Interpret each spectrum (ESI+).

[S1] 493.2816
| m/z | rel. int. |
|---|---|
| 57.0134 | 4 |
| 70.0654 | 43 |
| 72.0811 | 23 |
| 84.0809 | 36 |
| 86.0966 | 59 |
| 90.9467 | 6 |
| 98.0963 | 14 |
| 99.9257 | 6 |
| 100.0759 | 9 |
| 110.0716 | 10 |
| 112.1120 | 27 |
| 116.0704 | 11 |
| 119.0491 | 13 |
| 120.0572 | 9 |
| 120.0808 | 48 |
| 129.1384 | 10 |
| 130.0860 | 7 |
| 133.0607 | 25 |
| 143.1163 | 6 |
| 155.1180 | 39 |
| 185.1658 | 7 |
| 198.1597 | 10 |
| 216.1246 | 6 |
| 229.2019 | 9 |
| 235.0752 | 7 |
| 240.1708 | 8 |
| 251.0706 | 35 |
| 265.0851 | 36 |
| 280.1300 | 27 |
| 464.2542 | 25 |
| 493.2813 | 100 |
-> Tentative composition C28H37N4O4+. Estimated probability 0.50. It comes off at 2.6 min.
Fragment ions: m/z 493.2813 precursor | m/z 464.2542 C27H34N3O4+ loss of CH3N | m/z 280.1300 C13H18N3O4+ | m/z 265.0851 C17H13O3+ | m/z 251.0706 C16H11O3+ | m/z 240.1708 C12H22N3O2+ | m/z 235.0752 C16H11O2+ | m/z 229.2019 C11H25N4O+ | m/z 198.1597 C10H20N3O+ | m/z 185.1658 C10H21N2O+ | m/z 155.1180 C8H15N2O+ | m/z 133.0607 C4H9N2O3+ | m/z 130.0860 C6H12NO2+ | m/z 129.1384 C7H17N2+ | m/z 120.0808 C8H10N+ | m/z 120.0572 C8H8O+• | m/z 119.0491 C8H7O+ | m/z 116.0704 C5H10NO2+ | m/z 112.1120 C7H14N+ | m/z 110.0716 C5H8N3+ | m/z 100.0759 C5H10NO+ | m/z 98.0963 C6H12N+ | m/z 86.0966 C5H12N+ | m/z 84.0809 C5H10N+ | m/z 72.0811 C4H10N+ | m/z 70.0654 C4H8N+
Structure candidates for C28H36N4O4 [M+H]+, most likely first: 21% O=C1C2c3cc(ccc3OC2c2ccc(O)cc2)C2CC(O)=NCCCN1CCCCNCCCN2 | 79% not listed

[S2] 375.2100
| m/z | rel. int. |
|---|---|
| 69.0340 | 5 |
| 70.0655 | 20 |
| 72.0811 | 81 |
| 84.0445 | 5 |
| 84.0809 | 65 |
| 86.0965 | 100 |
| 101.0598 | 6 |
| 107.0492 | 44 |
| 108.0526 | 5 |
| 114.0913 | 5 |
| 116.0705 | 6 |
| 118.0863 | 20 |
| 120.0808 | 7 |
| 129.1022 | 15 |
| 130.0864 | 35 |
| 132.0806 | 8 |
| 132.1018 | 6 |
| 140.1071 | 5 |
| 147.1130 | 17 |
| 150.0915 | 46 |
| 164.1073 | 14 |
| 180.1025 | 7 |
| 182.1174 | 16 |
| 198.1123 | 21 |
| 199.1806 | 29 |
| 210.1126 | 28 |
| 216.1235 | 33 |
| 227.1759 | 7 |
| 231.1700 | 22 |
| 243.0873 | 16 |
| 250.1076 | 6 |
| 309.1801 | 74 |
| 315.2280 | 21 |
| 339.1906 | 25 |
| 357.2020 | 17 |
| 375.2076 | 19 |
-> By mass alone: 164.1073 C10H14NO+, 150.0915 C9H12NO+, 147.1130 C6H15N2O2+, 132.0806 C9H10N+, 130.0864 C6H12NO2+, 129.1022 C6H13N2O+, 120.0808 C8H10N+, 118.0863 C5H12NO2+, 116.0705 C5H10NO2+, 107.0492 C7H7O+, 101.0598 C5H9O2+, 86.0965 C5H12N+, 84.0809 C5H10N+, 84.0445 C4H6NO+, 72.0811 C4H10N+, 70.0655 C4H8N+, 69.0340 C4H5O+. Possible markers: 86.0965 (leucine or isoleucine immonium), 84.0809 (lysine or pipecolate immonium), 70.0655 (proline immonium). It comes off at 2.6 min.

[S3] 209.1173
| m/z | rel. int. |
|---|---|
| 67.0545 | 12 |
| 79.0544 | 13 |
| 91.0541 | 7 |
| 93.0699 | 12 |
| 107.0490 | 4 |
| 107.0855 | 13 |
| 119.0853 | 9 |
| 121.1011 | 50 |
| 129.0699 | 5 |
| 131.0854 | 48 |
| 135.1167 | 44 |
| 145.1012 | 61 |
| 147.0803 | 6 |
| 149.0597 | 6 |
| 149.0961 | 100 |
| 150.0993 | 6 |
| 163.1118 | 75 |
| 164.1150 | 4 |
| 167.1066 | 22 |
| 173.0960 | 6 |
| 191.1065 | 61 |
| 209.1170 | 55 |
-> Tentatively 12-hydroxyjasmonic acid, O=C(O)CC1CCC(=O)C1CC=CCCO or a related isomer (C12H18O4, [M+H-H2O]+). Estimated probability 0.63. It comes off at 2.7 min.
Fragment ions: m/z 209.1170 precursor | m/z 191.1065 C12H15O2+ loss of H2O | m/z 173.0960 C12H13O+ loss of 2 H2O | m/z 167.1066 C10H15O2+ loss of C2H2O | m/z 163.1118 C11H15O+ loss of CH2O2 | m/z 149.0961 C10H13O+ loss of C2H4O2 | m/z 149.0597 C9H9O2+ loss of C3H8O | m/z 147.0803 C10H11O+ loss of C2H6O2 | m/z 145.1012 C11H13+ loss of CH2O2 + H2O | m/z 135.1167 C10H15+ loss of C2H2O3 | m/z 131.0854 C10H11+ loss of C2H6O3 | m/z 129.0699 C10H9+ loss of C2H8O3 | m/z 121.1011 C9H13+ loss of C3H4O3 | m/z 119.0853 C9H11+ loss of C3H6O3 | m/z 107.0855 C8H11+ loss of C4H6O3 | m/z 93.0699 C7H9+ loss of C5H8O3 | m/z 91.0541 C7H7+ loss of C5H10O3 | m/z 79.0544 C6H7+ loss of C6H10O3 | m/z 67.0545 C5H7+ loss of C7H10O3
Structure candidates for C12H18O4 [M+H-H2O]+, most likely first: 22% 12-hydroxyjasmonic acid, O=C(O)CC1CCC(=O)C1CC=CCCO | 6% 4'-hydroxyjasmonic acid, CC(O)C=CCC1C(=O)CCC1CC(=O)O | 72% not listed

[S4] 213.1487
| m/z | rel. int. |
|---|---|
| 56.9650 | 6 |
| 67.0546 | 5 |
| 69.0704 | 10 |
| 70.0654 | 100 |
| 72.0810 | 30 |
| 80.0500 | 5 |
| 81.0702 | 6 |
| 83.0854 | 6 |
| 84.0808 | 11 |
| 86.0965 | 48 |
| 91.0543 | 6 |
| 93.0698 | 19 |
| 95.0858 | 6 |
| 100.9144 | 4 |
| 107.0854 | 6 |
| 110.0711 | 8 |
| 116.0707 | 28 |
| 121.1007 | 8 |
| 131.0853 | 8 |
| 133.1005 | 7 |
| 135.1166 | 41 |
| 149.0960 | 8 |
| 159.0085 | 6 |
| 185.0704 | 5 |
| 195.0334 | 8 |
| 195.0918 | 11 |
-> By mass alone: 135.1166 C10H15+, 121.1007 C9H13+, 107.0854 C8H11+, 95.0858 C7H11+, 93.0698 C7H9+, 83.0854 C6H11+, 81.0702 C6H9+, 69.0704 C5H9+, 67.0546 C5H7+. It comes off at 2.7 min.

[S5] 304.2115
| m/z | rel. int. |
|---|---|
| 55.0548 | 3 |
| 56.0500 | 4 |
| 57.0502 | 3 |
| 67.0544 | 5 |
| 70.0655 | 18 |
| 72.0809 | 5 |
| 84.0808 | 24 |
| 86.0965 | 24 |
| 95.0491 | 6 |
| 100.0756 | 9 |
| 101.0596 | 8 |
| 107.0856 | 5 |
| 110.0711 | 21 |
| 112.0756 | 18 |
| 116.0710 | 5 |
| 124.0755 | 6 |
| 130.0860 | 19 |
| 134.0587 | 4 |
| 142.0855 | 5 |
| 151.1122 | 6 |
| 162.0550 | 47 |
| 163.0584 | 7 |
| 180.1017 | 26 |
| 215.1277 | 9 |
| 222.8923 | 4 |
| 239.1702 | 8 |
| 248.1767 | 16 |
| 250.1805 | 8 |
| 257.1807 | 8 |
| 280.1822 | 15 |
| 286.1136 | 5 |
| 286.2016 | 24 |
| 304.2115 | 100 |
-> C15H30NO5+; most likely C15H29NO5 as [M+H]+. No structure assigned. A better scan would help confirm this. Estimated probability 0.87. It comes off at 2.7 min.
Fragment ions: m/z 304.2115 precursor | m/z 286.2016 C15H28NO4+ loss of H2O | m/z 250.1805 C15H24NO2+ loss of 3 H2O | m/z 215.1277 C11H19O4+ loss of C4H11NO | m/z 151.1122 C10H15O+ loss of C5H15NO4 | m/z 142.0855 C7H12NO2+ loss of C8H18O3 | m/z 130.0860 C6H12NO2+ loss of C9H18O3 | m/z 124.0755 C7H10NO+ loss of C8H20O4 | m/z 116.0710 C5H10NO2+ loss of C10H20O3 | m/z 112.0756 C6H10NO+ loss of C9H20O4 | m/z 107.0856 C8H11+ loss of C7H19NO5 | m/z 101.0596 C5H9O2+ | m/z 100.0756 C5H10NO+ | m/z 95.0491 C6H7O+ | m/z 86.0965 C5H12N+ | m/z 84.0808 C5H10N+ | m/z 72.0809 C4H10N+ | m/z 70.0655 C4H8N+ | m/z 67.0544 C5H7+ | m/z 56.0500 C3H6N+ | m/z 55.0548 C4H7+

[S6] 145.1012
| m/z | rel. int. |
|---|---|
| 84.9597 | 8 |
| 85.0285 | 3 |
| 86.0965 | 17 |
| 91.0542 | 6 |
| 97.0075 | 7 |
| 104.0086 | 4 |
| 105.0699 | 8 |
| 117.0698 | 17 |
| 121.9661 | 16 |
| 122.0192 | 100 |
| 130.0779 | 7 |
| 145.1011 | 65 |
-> Losses from the precursor: C2H4 to 117.0698. By mass alone: 117.0698 C9H9+, 105.0699 C8H9+, 91.0542 C7H7+. It comes off at 2.7 min.

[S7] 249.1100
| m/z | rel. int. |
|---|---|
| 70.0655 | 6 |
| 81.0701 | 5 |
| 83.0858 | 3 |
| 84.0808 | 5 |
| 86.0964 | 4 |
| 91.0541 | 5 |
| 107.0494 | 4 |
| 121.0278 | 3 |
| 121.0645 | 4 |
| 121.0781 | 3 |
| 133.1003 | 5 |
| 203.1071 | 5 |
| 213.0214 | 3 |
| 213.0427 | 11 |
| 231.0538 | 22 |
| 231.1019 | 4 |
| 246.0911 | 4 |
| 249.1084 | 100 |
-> By mass alone: 107.0494 C7H7O+, 91.0541 C7H7+, 86.0964 C5H12N+, 84.0808 C5H10N+, 83.0858 C6H11+, 81.0701 C6H9+, 70.0655 C4H8N+. Possible markers: 91.0541 (benzyl or tropylium), 86.0964 (leucine or isoleucine immonium), 84.0808 (lysine or pipecolate immonium). It comes off at 2.7 min.

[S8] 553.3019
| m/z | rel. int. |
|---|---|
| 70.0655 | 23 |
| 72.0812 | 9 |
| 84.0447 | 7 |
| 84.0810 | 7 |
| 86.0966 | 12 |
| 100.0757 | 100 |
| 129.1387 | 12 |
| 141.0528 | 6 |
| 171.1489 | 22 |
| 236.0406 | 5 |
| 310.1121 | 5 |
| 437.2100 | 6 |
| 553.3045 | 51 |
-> By mass alone: 129.1387 C7H17N2+, 100.0757 C5H10NO+, 86.0966 C5H12N+, 84.0810 C5H10N+, 84.0447 C4H6NO+, 72.0812 C4H10N+, 70.0655 C4H8N+. Possible markers: 70.0655 (proline immonium). It comes off at 2.7 min.

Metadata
Organism or sample type: Mus musculus
Mass spectrometer: Q Exactive
This injection: time: pre sleep deprivation; sleep: sleep deprivation; latitude and longitude as deposited: 42.06 N, 87.67 W; extract: methanol-water (1:1); treatment: MV; material: stool; strain: C57BL/6N; method: C18 reverse phase, positive mode, Q Exactive
Dataset: ONR Primary - Stool
MassIVE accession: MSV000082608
